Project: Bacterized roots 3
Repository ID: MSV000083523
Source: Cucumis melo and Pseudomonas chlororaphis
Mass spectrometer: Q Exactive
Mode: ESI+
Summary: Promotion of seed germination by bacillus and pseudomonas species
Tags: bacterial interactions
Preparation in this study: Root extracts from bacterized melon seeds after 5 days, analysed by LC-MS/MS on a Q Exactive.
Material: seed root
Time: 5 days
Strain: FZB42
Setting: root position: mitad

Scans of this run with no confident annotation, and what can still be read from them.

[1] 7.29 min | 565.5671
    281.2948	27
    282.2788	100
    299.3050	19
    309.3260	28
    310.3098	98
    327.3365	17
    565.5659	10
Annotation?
[M+H]+ of C36H72N2O2; probably N-[2-(hexadecanoylamino)ethyl]octadecanamide, CCCCCCCCCCCCCCCCCC(=O)NCCNC(=O)CCCCCCCCCCCCCCC or a near isomer. Likely class: Fatty Acyls.
Peak formulas, by exact mass: 565.5659: C36H73N2O2+ (precursor) | 327.3365: C20H43N2O+ | 310.3098: C20H40NO+ | 309.3260: C20H41N2+ | 299.3050: C18H39N2O+ | 282.2788: C18H36NO+ | 281.2948: C18H37N2+
Chance of each structure for C36H72N2O2 [M+H]+: N-[2-(hexadecanoylamino)ethyl]octadecanamide, CCCCCCCCCCCCCCCCCC(=O)NCCNC(=O)CCCCCCCCCCCCCCC 0.73 | something else 0.27

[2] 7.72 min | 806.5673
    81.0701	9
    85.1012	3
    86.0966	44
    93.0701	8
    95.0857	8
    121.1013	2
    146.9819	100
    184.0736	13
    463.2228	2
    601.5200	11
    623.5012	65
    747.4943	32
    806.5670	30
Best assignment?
Ion C44H82NNaO8P+, likely [M+Na]+ of C44H82NO8P; structure open.
Peak formulas, by exact mass: 806.5670: C44H82NNaO8P+ (precursor) | 747.4943: C41H73NaO8P+ (C3H9N lost) | 601.5200: C39H69O4+ | 146.9819: C2H5NaO4P+ | 95.0857: C7H11+ | 93.0701: C7H9+ | 86.0966: C5H12N+ | 81.0701: C6H9+

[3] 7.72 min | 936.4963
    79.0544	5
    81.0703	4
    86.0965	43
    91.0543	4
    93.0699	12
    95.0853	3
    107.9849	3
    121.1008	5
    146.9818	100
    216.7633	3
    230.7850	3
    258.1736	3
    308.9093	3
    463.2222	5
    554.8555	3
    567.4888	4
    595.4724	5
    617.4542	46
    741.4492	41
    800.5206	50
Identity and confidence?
Small ions: 121.1008 C9H13+, 93.0699 C7H9+, 86.0965 C5H12N+, 79.0544 C6H7+. Possible markers: 86.0965 (leucine or isoleucine immonium). No formula scored well. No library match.

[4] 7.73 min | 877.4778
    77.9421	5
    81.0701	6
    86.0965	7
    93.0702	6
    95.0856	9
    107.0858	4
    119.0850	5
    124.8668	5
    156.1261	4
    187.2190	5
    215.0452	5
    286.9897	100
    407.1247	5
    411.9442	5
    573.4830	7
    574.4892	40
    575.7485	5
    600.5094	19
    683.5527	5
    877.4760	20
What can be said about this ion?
Small ions: 95.0856 C7H11+, 93.0702 C7H9+, 86.0965 C5H12N+, 81.0701 C6H9+. No formula scored well. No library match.

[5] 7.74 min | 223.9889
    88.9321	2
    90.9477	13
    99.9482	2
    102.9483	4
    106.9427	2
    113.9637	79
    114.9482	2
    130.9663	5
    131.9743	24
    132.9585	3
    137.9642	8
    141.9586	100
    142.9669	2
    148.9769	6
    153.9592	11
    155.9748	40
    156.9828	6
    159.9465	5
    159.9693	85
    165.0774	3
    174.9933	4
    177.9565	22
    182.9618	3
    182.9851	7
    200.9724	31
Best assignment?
Likely inorganic or metal-containing ion.

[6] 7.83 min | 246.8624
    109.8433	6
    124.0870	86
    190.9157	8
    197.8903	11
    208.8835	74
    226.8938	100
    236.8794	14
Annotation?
Likely inorganic or metal-containing ion.
